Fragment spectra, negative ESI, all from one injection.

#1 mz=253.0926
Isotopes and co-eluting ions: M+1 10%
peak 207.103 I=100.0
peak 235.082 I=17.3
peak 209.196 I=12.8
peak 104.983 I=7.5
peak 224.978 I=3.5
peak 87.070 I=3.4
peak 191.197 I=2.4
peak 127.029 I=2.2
Ion formula probably C9H17O8-. Some main peaks are unassigned, so the spectrum may be mixed. Observed at 16.2 min. Collision energy 35.

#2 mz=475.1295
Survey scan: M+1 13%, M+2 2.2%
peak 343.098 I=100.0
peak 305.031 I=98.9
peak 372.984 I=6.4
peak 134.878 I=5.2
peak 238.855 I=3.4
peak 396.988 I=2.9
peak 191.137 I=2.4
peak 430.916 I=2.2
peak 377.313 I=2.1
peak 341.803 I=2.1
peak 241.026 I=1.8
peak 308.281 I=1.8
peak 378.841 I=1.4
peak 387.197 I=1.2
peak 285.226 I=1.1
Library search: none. Tentative formulas, best first: C27H21F2N2O2S- 0.54; C24H22F3N2O3S- 0.45. Observed at 16.2 min. Collision energy 35.

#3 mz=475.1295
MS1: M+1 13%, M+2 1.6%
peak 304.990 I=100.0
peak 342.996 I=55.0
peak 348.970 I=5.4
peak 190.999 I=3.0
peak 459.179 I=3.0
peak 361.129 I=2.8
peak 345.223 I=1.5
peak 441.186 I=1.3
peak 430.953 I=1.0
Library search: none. Tentative formulas, best first: C17H23N4O12- 0.08. Observed at 16.3 min. Collision energy 35.

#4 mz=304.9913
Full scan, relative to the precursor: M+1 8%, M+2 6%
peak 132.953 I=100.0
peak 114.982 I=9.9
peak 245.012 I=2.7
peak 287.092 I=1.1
Likely inorganic or metal-containing ion. (p = 0.65). Observed at 16.3 min. Collision energy 35.

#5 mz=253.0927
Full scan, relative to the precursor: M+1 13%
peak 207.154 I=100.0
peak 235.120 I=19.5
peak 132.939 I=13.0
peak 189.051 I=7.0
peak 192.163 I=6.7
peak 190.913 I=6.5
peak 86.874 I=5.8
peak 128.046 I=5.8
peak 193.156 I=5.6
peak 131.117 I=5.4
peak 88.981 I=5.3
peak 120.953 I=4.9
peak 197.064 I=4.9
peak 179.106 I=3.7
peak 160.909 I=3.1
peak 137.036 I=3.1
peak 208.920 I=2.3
Ion formula probably C9H17O8-. This scan alone may not settle the call. Some main peaks are unassigned, so the spectrum may be mixed. Observed at 16.3 min. Collision energy 35.

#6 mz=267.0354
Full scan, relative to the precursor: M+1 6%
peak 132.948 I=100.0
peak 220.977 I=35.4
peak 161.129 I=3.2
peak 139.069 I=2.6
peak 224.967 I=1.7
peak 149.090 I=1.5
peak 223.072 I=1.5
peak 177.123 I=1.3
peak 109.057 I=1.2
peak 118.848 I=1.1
Likely inorganic or metal-containing ion. (p = 0.65). Observed at 16.4 min. Collision energy 35.

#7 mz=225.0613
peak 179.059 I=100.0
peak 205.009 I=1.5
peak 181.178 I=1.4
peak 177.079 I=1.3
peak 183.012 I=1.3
Ion formula probably C7H13O8-. Observed at 16.4 min. Collision energy 35.

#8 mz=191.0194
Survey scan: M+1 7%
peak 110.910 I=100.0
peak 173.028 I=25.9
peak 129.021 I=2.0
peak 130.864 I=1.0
Ion formula C6H7O7-; adduct and structure open. This scan alone may not settle the call. Some main peaks are unassigned, so the spectrum may be mixed. Observed at 16.4 min. Collision energy 35.

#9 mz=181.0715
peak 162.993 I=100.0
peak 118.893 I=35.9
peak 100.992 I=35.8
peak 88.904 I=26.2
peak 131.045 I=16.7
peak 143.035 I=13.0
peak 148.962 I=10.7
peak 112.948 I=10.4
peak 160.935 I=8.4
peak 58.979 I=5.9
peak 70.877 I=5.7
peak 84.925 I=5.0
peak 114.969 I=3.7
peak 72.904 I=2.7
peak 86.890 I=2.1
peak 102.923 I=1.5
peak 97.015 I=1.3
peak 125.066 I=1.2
Ion formula probably C6H13O6-. Some main peaks are unassigned, so the spectrum may be mixed. The spectrum may be mixed. Observed at 16.5 min. Collision energy 35.

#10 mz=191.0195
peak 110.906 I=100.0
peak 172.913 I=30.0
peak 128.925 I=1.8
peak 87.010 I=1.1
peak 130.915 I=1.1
Ion formula C6H7O7-; adduct and structure open. This scan alone may not settle the call. Some main peaks are unassigned, so the spectrum may be mixed. The spectrum may be mixed. Observed at 16.5 min. Collision energy 35.

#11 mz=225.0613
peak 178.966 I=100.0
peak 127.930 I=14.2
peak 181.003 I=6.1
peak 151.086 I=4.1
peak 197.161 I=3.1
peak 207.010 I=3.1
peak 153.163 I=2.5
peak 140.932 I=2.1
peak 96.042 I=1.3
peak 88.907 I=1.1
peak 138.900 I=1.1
Ion formula probably C7H13O8-. This scan alone may not settle the call. Some main peaks are unassigned, so the spectrum may be mixed. The spectrum may be mixed. Observed at 16.5 min. Collision energy 35.

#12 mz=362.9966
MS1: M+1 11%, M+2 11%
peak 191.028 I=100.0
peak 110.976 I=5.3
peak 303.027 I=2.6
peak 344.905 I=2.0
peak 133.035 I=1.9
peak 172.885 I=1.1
Likely inorganic or metal-containing ion. This scan alone may not settle the call. (p = 0.78). Observed at 16.5 min. Collision energy 35.

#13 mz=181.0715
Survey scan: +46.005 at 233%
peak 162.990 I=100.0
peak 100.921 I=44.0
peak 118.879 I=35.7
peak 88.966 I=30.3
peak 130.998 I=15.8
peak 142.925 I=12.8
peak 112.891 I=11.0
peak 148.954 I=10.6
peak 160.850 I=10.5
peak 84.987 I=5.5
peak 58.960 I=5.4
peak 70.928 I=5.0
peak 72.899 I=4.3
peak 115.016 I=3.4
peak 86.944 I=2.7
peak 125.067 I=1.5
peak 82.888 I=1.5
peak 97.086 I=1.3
Ion formula probably C6H13O6-. This scan alone may not settle the call. Some main peaks are unassigned, so the spectrum may be mixed. Observed at 16.5 min. Collision energy 35.

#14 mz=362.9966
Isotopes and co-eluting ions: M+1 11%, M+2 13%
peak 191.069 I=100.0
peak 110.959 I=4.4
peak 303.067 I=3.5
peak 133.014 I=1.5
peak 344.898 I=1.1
Likely inorganic or metal-containing ion. This scan alone may not settle the call. (p = 0.78). Observed at 16.6 min. Collision energy 35.

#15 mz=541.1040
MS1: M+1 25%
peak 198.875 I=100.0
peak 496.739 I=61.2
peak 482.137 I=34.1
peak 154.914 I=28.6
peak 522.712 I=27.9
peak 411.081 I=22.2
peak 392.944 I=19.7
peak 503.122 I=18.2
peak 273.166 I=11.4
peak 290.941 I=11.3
Likely inorganic or metal-containing ion. (p = 0.65). Observed at 16.7 min. Collision energy 35.

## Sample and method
Listed for the study as a whole: Petroselinum crispum, blank sample
Instrument: LTQ-FT (Thermo Fisher Scientific)
Sample metadata: tissue: root; cultivar: Paramount; organism: Petroselinum crispum
Title: LC-MS analysis of parsley
